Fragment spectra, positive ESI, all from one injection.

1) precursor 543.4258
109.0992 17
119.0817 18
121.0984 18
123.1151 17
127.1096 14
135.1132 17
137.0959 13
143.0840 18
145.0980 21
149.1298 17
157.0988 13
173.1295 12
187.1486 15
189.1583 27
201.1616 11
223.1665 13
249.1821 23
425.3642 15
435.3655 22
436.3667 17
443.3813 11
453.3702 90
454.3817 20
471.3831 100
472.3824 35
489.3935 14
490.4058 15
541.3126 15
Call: Precursor loses 3 H2O to 489.3935. Low-mass fragments fit 119.0817 C4H11N2O2+. No formula scored well. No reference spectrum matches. tR 5.9 min.

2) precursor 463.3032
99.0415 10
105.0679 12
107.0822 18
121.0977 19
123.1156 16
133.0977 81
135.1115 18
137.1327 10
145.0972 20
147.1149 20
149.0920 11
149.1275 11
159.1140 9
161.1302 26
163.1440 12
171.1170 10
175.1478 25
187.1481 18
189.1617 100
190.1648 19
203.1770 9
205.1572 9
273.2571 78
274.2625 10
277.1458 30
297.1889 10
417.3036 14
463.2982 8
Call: Tentative composition C27H43O6+. This scan alone may not settle the call. Some main peaks are unassigned, so the spectrum may be mixed. tR 5.3 min.

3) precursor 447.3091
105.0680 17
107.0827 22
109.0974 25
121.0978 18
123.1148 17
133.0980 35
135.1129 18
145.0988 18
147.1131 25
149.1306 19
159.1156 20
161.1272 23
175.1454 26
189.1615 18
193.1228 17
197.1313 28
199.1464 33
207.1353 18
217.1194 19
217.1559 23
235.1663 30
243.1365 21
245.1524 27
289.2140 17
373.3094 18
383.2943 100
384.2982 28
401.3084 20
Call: Precursor loses CH2O2 + H2O to 383.2943, C2H2O3 to 373.3094. Ion formula C27H43O5+; adduct and structure open. This scan alone may not settle the call. Some main peaks are unassigned, so the spectrum may be mixed. tR 5.1 min.

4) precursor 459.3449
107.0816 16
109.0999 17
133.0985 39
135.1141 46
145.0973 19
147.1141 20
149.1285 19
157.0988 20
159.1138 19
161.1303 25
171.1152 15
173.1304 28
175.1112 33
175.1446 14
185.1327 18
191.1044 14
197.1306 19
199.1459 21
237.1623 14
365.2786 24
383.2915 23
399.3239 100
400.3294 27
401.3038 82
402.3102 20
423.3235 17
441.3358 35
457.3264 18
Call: Precursor loses H2O to 441.3358, 2 H2O to 423.3235, C2H4O2 to 399.3239. Ion formula C29H47O4+; adduct and structure open. This scan alone may not settle the call. tR 5.6 min.

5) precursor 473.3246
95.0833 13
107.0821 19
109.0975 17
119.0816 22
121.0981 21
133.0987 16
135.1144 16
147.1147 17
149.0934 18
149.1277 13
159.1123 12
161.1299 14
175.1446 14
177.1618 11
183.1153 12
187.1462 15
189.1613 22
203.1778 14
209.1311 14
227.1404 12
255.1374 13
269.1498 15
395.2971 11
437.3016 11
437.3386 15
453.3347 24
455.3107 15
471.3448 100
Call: Ion formula C29H45O5+; adduct and structure open. This scan alone may not settle the call. Some main peaks are unassigned, so the spectrum may be mixed. tR 5.9 min.

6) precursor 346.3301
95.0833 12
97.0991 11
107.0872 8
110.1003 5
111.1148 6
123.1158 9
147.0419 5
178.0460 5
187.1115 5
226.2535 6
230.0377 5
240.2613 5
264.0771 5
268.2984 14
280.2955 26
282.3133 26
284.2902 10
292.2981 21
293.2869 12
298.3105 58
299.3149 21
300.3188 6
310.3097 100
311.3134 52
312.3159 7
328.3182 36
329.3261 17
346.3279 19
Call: Precursor loses 2 H2O to 310.3097, 3 H2O to 292.2981, CH2O2 + H2O to 282.3133. Ion formula C20H44NO3+; adduct and structure open. This scan alone may not settle the call. tR 6.1 min.

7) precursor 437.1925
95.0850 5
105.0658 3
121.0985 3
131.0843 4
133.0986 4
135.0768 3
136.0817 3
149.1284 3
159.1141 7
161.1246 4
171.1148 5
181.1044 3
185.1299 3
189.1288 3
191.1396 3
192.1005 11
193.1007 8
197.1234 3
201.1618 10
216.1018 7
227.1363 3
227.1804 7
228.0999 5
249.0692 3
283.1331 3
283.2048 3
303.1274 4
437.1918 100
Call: Fragments: 227.1804 C17H23+, 193.1007 C15H13+. Tentative composition C24H30NaO6+. tR 5.4 min.

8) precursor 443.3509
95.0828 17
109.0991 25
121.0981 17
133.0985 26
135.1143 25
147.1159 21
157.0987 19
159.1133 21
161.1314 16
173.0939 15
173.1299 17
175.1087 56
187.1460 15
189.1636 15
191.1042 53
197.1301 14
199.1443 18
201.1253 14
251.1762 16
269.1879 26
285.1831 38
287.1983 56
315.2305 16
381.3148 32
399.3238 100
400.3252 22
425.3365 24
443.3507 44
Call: Tentative composition C29H47O3+. This ion alone may not settle the call. Some main peaks are unassigned, so the spectrum may be mixed. tR 5.6 min.

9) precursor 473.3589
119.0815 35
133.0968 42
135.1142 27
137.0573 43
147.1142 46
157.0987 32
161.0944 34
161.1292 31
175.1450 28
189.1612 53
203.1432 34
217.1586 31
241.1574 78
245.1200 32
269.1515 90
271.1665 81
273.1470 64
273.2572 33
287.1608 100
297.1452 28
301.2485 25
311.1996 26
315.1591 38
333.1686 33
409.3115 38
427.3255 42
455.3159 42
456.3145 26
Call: Tentative composition C30H49O4+. This scan alone may not settle the call. Some main peaks are unassigned, so the spectrum may be mixed. tR 5.4 min.

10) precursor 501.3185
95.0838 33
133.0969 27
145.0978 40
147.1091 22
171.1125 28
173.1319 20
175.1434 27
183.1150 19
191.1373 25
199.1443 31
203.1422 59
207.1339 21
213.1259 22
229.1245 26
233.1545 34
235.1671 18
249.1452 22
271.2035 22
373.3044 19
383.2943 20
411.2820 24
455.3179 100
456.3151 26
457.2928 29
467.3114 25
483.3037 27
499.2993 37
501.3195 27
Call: Tentative composition C28H46NaO6+. tR 5.1 min.

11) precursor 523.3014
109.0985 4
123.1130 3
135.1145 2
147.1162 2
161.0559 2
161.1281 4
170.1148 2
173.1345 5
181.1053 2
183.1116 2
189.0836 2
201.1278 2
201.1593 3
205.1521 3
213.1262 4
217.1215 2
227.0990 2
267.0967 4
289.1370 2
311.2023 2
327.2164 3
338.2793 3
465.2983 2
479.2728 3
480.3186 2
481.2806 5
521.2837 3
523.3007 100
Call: Tentative composition C30H44NaO6+. This scan alone may not settle the call. tR 5.6 min.

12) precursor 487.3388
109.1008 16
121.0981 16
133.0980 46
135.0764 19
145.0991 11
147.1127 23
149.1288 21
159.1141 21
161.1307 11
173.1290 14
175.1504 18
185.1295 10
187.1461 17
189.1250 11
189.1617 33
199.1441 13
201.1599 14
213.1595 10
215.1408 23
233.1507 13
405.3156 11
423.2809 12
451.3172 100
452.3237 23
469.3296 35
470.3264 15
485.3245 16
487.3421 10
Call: Precursor loses H2O to 469.3296, 2 H2O to 451.3172. Ion formula C30H47O5+; adduct and structure open. This scan alone may not settle the call. Some main peaks are unassigned, so the spectrum may be mixed. tR 5.7 min.

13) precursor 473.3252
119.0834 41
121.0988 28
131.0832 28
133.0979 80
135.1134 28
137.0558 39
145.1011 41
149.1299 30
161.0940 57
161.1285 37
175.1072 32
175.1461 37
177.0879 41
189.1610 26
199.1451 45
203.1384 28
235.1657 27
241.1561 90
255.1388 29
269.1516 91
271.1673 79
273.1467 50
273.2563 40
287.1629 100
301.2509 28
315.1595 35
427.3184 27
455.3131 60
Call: Precursor loses CH2O2 to 427.3184. Ion formula C29H45O5+; adduct and structure open. This scan alone may not settle the call. Some main peaks are unassigned, so the spectrum may be mixed. tR 5.5 min.

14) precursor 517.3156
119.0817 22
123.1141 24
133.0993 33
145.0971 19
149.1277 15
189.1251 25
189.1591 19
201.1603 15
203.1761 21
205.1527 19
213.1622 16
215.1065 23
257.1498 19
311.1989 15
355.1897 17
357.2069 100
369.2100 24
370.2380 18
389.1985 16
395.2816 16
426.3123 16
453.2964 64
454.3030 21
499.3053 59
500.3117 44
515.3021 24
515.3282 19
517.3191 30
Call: Precursor loses H2O to 499.3053. Ion formula C30H45O7+; adduct and structure open. This scan alone may not settle the call. tR 5.5 min.

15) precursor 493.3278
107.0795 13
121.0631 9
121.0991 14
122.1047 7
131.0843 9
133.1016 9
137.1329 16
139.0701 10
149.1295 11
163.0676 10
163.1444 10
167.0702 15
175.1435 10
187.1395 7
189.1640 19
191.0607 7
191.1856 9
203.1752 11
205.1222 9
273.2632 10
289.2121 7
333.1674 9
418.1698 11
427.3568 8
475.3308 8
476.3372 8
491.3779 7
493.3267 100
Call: Peaks explained: 189.1640 C14H21+, 167.0702 C9H11O3+, 137.1329 C10H17+, 121.0631 C6H10NaO+. Tentative composition C30H46NaO4+. tR 6.2 min.

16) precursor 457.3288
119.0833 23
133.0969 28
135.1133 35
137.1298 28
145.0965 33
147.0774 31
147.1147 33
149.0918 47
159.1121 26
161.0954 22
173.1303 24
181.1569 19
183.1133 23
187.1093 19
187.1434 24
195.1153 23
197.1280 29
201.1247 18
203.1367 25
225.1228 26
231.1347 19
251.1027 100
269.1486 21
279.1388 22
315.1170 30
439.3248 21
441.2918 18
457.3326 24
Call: Tentative composition C29H45O4+. This scan alone may not settle the call. Some main peaks are unassigned, so the spectrum may be mixed. tR 5.3 min.

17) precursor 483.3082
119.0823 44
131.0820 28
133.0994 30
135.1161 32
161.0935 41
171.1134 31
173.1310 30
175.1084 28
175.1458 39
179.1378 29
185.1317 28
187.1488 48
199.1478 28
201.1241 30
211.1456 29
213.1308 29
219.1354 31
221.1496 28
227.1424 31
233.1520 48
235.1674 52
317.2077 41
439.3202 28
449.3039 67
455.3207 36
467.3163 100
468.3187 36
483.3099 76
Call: Precursor loses CO2 to 439.3202. Low-mass fragments fit 135.1161 C10H15+. No formula scored well. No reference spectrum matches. tR 5.5 min.

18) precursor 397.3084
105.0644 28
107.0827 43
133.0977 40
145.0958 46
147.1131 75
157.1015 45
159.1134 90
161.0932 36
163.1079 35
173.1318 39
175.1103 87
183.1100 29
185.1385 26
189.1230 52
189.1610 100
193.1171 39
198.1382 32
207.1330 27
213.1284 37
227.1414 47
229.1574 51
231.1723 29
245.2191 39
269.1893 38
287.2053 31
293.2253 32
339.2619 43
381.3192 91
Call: Tentative composition C27H41O2+. Some main peaks are unassigned, so the spectrum may be mixed. tR 5.7 min.

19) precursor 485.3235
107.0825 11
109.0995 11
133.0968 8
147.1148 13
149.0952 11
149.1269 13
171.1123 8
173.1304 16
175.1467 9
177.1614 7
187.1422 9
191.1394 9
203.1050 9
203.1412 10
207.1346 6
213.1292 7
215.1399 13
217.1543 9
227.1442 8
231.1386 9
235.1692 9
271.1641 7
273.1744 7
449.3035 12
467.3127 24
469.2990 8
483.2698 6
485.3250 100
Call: Precursor loses H2O to 467.3127, 2 H2O to 449.3035. Tentative composition C30H45O5+. tR 5.6 min.

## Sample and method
Organism: Atta texana
Acquired on: maXis
Run details: extract: dichloromethane-methanol (2:1); setting: fungus garden layer D; material: fungus garden; method: C18 reversed phase LC, maXis Q-TOF, ESI positive
Dataset: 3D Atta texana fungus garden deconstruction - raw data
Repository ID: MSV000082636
